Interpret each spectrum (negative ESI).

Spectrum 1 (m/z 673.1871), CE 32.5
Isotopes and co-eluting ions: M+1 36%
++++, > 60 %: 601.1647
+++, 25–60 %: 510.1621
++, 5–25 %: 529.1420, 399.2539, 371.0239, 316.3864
Ranked ion formulas (unconfirmed): C31H33N2O15-, score 0.14. Retention time: 1.2 min.

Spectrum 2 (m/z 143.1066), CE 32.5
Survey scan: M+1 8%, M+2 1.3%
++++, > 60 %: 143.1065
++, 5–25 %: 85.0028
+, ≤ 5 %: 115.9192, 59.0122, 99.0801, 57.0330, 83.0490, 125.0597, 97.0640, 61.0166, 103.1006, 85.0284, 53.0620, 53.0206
Mass differences fit C2H6O to 97.0640. Retention time: 1.4 min.

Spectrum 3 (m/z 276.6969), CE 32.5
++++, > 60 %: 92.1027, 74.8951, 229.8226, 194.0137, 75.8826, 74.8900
Reads as inorganic or metal-containing ion. The spectrum may be mixed. Retention time: 1.5 min.

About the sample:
Sample origin: Homo sapiens
Acquired on: Thermo Q Exactive Orbitrap
Preparation in this study: 10 million reticulocytes extracted in cold MeOH:MeCN:H2O (5:3:2); UHPLC-MS on Thermo Q Exactive, positive and negative polarity, metabolomics and lipidomics; LipidSearch for lipids.
Run details: extract: MeOH:MeCN:H2O (5:3:2); material: cultured CD34+-derived reticulocytes; method: lipidomics, negative mode
Title: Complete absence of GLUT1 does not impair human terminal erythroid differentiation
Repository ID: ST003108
